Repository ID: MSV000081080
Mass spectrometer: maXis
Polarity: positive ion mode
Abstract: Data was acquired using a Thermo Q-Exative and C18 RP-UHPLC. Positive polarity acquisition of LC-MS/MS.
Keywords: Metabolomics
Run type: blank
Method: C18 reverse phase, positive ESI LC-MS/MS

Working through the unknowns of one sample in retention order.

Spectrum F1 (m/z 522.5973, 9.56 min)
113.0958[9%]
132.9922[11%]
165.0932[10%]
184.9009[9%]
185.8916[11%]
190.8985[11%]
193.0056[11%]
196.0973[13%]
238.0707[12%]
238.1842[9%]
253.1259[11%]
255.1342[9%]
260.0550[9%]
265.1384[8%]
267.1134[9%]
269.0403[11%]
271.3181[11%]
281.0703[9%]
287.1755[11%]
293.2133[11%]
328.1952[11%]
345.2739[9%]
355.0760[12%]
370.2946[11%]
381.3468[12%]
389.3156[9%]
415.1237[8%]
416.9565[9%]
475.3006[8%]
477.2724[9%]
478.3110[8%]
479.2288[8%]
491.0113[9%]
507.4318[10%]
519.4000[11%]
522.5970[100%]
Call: Best ion formula, uncertain: C36H76N+. Much of the strong signal is not assigned to this ion.

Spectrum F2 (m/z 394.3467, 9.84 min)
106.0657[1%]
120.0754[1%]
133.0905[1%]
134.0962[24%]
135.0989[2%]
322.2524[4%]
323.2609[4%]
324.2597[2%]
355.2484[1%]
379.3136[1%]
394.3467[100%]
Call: Main product ions: 322.2524 C23H32N+, 134.0962 C9H12N+. Likely DODPA, CC(C)(C)CC(C)(C)c1ccc(Nc2ccc(C(C)(C)CC(C)(C)C)cc2)cc1 (C28H43N, [M+H]+). Class: Benzene and substituted derivatives.
Possible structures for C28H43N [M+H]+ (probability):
  DODPA, CC(C)(C)CC(C)(C)c1ccc(Nc2ccc(C(C)(C)CC(C)(C)C)cc2)cc1: 71%
  CCCCCC(C)(C)c1ccc(Nc2ccc(C(C)(C)CCCCC)cc2)cc1: 12%
  CCC(C)(C)C(C)(C)c1ccc(Nc2ccc(C(C)(C)C(C)(C)CC)cc2)cc1: 4%
  other: 13%

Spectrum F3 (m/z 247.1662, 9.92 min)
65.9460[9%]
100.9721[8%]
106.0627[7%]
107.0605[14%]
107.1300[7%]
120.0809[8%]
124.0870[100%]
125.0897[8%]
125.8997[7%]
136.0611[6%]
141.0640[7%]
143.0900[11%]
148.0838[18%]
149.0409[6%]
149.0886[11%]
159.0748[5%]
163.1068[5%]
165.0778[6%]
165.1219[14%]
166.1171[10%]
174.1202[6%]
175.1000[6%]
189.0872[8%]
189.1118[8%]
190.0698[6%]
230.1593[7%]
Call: Best ion formula, uncertain: C12H19N6+. This scan alone may not settle the call.

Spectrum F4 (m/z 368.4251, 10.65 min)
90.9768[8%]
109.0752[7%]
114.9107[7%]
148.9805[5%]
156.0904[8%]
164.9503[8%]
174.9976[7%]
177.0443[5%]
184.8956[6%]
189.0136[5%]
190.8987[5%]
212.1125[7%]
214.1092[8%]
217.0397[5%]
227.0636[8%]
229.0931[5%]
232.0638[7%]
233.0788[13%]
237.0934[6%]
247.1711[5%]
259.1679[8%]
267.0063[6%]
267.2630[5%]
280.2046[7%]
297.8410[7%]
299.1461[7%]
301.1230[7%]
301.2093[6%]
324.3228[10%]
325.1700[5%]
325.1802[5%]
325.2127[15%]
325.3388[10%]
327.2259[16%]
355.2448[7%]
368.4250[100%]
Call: Best ion formula, uncertain: C25H54N+.

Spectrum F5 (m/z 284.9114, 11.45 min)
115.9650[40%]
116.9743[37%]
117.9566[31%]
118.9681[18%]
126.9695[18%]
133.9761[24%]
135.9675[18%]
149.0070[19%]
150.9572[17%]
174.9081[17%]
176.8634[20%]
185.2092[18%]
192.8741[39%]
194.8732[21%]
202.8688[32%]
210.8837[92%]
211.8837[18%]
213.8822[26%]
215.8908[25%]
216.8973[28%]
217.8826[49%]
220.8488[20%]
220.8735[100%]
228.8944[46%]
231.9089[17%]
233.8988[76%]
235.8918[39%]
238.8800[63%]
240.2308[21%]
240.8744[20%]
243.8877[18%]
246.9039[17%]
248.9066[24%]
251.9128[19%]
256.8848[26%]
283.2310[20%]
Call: Likely inorganic or metal-containing ion.

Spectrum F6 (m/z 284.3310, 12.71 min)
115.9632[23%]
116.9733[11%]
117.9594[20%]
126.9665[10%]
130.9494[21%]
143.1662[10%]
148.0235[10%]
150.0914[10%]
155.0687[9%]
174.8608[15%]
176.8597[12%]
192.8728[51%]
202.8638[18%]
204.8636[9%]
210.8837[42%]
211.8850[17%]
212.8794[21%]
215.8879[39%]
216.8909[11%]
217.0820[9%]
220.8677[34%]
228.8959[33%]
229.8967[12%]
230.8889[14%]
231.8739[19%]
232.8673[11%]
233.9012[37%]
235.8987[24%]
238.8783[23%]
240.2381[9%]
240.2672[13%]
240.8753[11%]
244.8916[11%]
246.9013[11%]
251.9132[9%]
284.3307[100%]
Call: Best ion formula, uncertain: C19H42N+. Much of the strong signal is not assigned to this ion.

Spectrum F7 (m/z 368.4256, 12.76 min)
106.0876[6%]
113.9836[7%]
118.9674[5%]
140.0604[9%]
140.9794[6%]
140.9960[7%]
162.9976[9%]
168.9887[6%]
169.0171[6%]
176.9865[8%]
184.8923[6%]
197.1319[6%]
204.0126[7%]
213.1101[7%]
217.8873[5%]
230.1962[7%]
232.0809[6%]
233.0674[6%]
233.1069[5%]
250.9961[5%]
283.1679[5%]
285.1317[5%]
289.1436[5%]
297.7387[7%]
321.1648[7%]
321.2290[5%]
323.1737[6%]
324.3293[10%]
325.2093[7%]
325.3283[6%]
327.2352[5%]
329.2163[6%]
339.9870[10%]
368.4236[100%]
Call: Best ion formula, uncertain: C25H54N+. This scan alone may not settle the call.

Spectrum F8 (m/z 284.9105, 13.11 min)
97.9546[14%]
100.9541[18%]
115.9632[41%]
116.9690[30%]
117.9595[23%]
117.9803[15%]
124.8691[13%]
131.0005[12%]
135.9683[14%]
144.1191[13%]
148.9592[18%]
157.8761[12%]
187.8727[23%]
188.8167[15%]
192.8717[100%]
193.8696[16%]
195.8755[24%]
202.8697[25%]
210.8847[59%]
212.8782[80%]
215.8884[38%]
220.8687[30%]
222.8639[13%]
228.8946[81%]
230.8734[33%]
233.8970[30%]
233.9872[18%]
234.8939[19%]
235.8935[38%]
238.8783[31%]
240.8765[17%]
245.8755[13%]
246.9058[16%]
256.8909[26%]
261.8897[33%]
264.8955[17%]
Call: Likely inorganic or metal-containing ion.

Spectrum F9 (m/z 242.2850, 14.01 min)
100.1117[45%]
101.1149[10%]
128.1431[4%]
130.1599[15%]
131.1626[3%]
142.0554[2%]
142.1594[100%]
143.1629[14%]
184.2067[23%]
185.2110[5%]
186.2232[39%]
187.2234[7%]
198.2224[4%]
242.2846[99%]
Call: Precursor loses C4H8 to 186.2232. Composition C16H36N+; not identified further. Class: Organonitrogen compounds. This scan alone may not settle the call.
